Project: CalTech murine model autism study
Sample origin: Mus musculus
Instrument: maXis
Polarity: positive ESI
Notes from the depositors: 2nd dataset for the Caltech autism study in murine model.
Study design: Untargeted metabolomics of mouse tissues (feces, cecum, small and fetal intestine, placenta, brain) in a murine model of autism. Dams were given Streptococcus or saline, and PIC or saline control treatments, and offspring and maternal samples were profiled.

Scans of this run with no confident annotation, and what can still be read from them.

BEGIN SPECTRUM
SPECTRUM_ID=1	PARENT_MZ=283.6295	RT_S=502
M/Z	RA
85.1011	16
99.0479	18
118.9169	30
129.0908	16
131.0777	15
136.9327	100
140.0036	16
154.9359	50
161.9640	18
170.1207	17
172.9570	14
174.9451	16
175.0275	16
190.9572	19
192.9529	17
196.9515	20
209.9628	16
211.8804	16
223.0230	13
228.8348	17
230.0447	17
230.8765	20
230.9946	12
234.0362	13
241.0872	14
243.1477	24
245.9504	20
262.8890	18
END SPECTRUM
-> No confident match or formula.

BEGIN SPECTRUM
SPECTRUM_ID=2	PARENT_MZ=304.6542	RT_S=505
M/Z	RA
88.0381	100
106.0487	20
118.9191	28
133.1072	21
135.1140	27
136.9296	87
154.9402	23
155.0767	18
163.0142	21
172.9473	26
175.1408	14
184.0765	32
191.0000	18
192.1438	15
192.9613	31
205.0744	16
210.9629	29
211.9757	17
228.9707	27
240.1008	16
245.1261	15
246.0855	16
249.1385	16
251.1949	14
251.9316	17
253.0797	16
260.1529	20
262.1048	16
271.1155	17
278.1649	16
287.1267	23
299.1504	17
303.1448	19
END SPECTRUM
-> Small ions: 88.0381 C3H6NO2+.

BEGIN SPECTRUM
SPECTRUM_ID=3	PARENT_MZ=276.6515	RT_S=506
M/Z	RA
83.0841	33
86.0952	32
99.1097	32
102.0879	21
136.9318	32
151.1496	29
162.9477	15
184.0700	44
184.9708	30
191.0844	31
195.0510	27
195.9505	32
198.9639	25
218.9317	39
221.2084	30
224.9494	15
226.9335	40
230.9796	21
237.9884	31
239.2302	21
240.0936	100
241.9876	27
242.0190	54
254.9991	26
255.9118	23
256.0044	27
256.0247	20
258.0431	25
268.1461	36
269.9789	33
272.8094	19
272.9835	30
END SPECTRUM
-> Not annotated.

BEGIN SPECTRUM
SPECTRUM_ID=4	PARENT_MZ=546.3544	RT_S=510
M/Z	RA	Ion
86.0955	2	C5H12N+
88.0377	7
98.9834	3	H4O4P+
104.1057	19	C5H14NO+
106.0483	12	C3H8NO3+
124.9980	4	C2H6O4P+
146.9805	3
155.0093	2
166.0605	3
173.0201	4	C3H10O6P+
184.0718	62	C5H15NO4P+
185.0766	3
260.0520	3
289.2530	8
363.2878	42	C23H39O3+
364.2903	8
376.2841	4	C23H38NO3+
443.2554	5
528.3452	4
530.2848	11
531.2861	3
544.3386	5
546.3535	100	C28H53NO7P+ precursor
END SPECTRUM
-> Probably LPC 20:3, C28H52NO7P, as [M+H]+. Estimated probability 0.74.

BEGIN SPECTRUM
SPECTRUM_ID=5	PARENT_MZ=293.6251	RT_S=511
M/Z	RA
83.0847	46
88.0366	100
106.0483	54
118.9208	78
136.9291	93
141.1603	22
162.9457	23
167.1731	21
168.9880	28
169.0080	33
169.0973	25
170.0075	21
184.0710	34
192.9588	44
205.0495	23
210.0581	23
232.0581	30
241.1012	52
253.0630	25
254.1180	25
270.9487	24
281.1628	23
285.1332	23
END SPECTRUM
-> Small ions: 83.0847 C6H11+.

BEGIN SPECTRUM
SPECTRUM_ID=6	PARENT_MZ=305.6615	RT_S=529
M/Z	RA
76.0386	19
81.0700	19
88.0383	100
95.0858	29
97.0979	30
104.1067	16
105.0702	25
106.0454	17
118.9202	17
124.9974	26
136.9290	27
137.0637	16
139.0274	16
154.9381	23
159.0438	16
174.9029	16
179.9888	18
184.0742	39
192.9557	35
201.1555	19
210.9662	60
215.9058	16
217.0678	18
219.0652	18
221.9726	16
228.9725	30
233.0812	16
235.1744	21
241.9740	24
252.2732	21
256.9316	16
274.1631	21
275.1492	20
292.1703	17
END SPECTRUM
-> Small ions: 105.0702 C8H9+, 104.1067 C5H14NO+, 95.0858 C7H11+, 88.0383 C3H6NO2+, 81.0700 C6H9+, 76.0386 C2H6NO2+.

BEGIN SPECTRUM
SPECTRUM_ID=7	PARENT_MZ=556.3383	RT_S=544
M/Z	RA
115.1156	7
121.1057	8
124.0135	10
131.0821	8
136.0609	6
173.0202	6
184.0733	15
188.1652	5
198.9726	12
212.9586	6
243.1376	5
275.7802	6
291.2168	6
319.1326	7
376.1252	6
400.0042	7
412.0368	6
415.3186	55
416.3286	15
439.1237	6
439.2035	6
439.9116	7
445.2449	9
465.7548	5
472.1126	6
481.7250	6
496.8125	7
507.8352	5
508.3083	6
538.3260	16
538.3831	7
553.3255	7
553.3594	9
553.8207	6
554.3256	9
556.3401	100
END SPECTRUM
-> Best ion formula, uncertain: C29H51NO7P+. A better scan would help confirm this.

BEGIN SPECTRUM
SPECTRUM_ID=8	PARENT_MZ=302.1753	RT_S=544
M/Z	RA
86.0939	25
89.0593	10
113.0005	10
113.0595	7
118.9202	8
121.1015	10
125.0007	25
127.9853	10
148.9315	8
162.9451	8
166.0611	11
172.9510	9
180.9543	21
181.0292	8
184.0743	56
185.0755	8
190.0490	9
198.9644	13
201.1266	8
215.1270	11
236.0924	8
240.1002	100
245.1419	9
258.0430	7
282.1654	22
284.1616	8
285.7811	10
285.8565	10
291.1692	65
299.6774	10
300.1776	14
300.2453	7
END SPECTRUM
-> Small ions: 113.0595 C6H9O2+, 89.0593 C4H9O2+.

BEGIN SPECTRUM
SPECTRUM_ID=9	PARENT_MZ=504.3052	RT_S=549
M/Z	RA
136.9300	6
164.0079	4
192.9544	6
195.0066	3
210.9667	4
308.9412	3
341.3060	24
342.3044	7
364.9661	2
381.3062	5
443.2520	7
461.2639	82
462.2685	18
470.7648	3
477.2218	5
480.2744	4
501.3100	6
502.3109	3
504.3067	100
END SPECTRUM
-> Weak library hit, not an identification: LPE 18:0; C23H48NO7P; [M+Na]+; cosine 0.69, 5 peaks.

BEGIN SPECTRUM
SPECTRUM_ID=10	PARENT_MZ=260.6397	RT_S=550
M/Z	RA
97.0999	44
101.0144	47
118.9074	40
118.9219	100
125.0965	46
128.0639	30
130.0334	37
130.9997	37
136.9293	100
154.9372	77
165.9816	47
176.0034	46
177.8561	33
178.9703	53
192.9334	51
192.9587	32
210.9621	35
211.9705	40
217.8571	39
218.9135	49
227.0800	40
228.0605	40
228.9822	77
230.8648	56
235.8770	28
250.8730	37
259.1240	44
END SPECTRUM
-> Likely inorganic or metal-containing ion. Estimated probability 0.65.

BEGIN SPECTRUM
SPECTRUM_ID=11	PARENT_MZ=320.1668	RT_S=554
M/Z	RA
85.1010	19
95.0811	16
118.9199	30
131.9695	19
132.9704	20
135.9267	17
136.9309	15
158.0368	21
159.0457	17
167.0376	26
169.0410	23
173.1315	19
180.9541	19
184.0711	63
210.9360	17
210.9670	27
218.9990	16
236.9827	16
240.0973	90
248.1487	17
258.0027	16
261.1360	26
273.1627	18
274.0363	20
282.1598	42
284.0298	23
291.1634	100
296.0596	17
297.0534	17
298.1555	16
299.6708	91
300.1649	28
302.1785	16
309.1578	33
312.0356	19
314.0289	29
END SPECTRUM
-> Small ions: 173.1315 C13H17+, 85.1010 C6H13+.

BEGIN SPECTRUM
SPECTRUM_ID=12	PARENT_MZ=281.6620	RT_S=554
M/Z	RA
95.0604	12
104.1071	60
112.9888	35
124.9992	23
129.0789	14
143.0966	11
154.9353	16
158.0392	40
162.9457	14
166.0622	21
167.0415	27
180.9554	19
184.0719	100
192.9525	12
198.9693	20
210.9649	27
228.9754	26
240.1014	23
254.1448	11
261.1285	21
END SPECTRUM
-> No annotation.

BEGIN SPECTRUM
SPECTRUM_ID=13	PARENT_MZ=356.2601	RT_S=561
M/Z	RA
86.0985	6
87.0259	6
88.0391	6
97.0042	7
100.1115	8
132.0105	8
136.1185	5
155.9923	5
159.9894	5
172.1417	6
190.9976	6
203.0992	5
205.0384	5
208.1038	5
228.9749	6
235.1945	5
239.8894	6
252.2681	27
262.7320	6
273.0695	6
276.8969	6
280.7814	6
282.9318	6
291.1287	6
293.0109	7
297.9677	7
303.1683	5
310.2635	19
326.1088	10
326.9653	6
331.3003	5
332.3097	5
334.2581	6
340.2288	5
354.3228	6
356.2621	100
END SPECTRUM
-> Small ions: 100.1115 C6H14N+, 88.0391 C3H6NO2+.

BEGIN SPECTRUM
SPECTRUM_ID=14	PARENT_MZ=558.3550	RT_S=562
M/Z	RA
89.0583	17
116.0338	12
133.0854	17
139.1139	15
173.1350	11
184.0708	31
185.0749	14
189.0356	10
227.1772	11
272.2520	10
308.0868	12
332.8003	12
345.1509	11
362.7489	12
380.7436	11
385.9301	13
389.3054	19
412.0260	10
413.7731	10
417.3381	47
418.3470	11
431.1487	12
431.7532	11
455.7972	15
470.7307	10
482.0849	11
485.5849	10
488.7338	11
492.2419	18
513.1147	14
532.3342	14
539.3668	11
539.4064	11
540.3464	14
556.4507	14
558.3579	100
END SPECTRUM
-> Small ions: 133.0854 C6H13O3+, 116.0338 C4H6NO3+, 89.0583 C4H9O2+.

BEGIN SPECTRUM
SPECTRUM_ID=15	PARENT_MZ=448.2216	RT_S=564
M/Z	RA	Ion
145.1028	6
150.0879	7
184.0726	15	C9H12O4+•
217.0201	9
233.1186	7
251.1109	6
253.0720	6
273.1270	9	C20H17O+
307.1731	6
316.1045	5	C19H14N3O2+
316.1517	6	C18H22NO4+
316.2451	7
327.0965	8
328.1049	8
329.1204	8
332.1810	8
339.7201	6
342.1284	5
344.1348	19
345.1264	10
358.1517	18	C22H20N3O2+ (C4H10O2 lost)
360.1627	6
361.1746	6
362.1326	6
365.1717	7	C23H25O4+ (C3H5N3 lost)
377.0871	6
379.7240	9
386.1423	11
404.1596	82	C23H22N3O4+ (C3H8 lost)
405.1642	29
406.1260	7
406.1607	11
419.1855	41
420.1643	8
421.1946	12	C24H27N3O4+•
448.2192	100	C26H30N3O4+ precursor
END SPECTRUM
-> Best ion formula, uncertain: C26H30N3O4+. Estimated probability 0.57.

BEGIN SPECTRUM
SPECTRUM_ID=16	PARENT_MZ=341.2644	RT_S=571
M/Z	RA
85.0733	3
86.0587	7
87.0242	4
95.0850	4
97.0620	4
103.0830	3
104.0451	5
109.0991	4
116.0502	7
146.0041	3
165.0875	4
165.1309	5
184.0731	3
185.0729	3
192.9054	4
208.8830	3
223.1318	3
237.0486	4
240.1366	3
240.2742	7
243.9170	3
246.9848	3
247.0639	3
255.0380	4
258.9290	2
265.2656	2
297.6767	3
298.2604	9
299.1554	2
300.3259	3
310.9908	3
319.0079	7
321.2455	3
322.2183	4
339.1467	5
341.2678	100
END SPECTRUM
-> Small ions: 95.0850 C7H11+, 86.0587 C4H8NO+.
